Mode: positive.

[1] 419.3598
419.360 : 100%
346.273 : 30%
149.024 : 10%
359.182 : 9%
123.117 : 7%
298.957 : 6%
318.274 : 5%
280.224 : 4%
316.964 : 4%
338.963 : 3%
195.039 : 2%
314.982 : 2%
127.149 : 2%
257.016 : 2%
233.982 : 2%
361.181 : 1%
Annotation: Fragments with one fitting formula: 127.149 C9H19+, 123.117 C9H15+. Retention 1.9 min.

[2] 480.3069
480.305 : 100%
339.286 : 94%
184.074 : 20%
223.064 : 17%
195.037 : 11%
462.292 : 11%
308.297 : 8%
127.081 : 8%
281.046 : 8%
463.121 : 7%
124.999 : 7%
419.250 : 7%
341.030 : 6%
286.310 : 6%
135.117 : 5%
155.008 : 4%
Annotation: Composition C23H47NO7P+; not identified further. Retention 1.9 min.

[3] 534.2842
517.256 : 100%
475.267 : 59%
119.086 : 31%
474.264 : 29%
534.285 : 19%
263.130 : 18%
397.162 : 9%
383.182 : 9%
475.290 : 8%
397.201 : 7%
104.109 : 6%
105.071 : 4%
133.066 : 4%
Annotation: Mass differences fit C2H4O2 to 474.264. Fragments with one fitting formula: 119.086 C9H11+. Retention 2.0 min.

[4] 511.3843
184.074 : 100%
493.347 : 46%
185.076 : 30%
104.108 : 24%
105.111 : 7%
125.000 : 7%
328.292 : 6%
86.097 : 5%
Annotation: C25H56N2O6P+; most likely C25H52NO6P as [M+NH4]+. No structure assigned. Class: Glycerophospholipids. Retention 2.0 min.
Fragment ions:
- 184.074 C5H15NO4P+
- 125.000 C2H6O4P+
- 104.108 C5H14NO+
- 86.097 C5H12N+

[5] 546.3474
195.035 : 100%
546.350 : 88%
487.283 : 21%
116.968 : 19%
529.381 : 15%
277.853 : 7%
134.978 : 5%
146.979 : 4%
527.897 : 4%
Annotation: Tentative composition C26H54NNaO7P+. A better scan would help confirm this. Retention 2.2 min.

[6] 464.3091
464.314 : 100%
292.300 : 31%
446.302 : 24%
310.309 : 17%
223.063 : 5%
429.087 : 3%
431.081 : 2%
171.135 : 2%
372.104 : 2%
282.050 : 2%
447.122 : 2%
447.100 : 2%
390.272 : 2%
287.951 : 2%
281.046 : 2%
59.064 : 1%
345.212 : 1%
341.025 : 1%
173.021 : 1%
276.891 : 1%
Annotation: A weak lead: LPE O-18:2, C23H46NO6P, [M+H]+. A better scan would help confirm this. Retention 2.2 min.
Fragment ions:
- 464.314 C23H47NO6P+ precursor
- 446.302 C23H45NO5P+ (H2O lost)
- 310.309 C20H40NO+
- 292.300 C20H38N+
- 173.021 C3H10O6P+

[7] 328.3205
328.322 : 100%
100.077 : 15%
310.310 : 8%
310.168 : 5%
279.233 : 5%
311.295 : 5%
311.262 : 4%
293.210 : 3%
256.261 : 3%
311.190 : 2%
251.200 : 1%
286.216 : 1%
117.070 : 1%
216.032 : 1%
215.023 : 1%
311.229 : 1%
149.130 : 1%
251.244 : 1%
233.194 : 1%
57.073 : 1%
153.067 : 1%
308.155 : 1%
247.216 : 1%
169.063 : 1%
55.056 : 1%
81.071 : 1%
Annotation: C20H42NO2+; most likely C20H41NO2 as [M+H]+. No structure assigned. Retention 2.2 min.

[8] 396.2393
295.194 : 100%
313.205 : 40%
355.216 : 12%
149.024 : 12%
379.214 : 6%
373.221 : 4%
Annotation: Tentative formulas, best first: C18H38NO6S+ 0.38; C21H34NO6+ 0.15; C21H35ClN3O2+ 0.10. Retention 2.3 min.

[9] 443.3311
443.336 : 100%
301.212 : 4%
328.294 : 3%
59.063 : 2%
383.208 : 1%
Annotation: Tentative composition C23H48NaO6+. Another ion of the same compound would help confirm this. Retention 2.3 min.

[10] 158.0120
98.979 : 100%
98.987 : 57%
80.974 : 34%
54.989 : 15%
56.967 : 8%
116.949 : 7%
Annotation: Reads as inorganic or metal-containing ion. Retention 2.4 min.

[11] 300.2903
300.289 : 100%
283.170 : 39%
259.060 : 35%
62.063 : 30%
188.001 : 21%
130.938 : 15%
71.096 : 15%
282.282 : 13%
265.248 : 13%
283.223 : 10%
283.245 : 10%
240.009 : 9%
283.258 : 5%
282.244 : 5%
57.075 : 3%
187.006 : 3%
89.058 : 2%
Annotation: Composition C18H38NO2+; not identified further. A better scan would help confirm this. Some main peaks are unassigned, so the spectrum may be mixed. Retention 2.4 min.

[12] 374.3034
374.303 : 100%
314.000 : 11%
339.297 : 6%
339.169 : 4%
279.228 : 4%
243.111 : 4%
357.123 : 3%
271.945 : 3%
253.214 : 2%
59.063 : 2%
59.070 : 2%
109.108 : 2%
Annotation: Composition C22H41NNaO2+; not identified further. Another ion of the same compound would help confirm this. Retention 2.4 min.

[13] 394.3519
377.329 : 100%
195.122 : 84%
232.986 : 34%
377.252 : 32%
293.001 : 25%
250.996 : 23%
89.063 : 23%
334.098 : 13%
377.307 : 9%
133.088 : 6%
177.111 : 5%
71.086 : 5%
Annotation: Tentative composition C21H48NO5+. This spectrum alone may not be enough to confirm it. Retention 2.4 min.

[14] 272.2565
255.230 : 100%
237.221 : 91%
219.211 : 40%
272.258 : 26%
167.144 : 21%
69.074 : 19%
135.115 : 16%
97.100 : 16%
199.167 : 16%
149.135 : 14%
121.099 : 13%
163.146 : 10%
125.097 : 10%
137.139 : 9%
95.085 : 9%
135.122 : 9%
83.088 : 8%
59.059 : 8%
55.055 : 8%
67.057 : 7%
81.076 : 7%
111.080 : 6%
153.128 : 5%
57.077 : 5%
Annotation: Mass differences fit NH3 to 255.230, H2O + NH3 to 237.221. Tentative formulas, best first: C16H34NO2+ 0.84. If right, neutral C16H33NO2, [M+H]+. If C16H34NO2+: fragment formulas: 255.230 C16H31O2+, 237.221 C16H29O+, 219.211 C16H27+, 111.080 C7H11O+, 95.085 C7H11+, 55.055 C4H7+. Retention 2.4 min.

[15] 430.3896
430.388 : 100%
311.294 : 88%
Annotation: Composition C25H52NO4+; not identified further. A better scan would help confirm this. Retention 2.5 min.
Fragment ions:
- 430.388 C25H52NO4+ precursor
- 311.294 C20H39O2+

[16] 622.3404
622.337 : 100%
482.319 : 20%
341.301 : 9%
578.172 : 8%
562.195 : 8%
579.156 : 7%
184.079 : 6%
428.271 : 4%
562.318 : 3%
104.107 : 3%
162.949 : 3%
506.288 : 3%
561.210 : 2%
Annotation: Mass differences fit C2H4O2 to 562.318. Fragments with one fitting formula: 104.107 C5H14NO+. Retention 2.5 min.

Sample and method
Organism: Mus musculus
Run details: genotype: db/m control; method: positive ion mode; material: Retina; health: control
Title: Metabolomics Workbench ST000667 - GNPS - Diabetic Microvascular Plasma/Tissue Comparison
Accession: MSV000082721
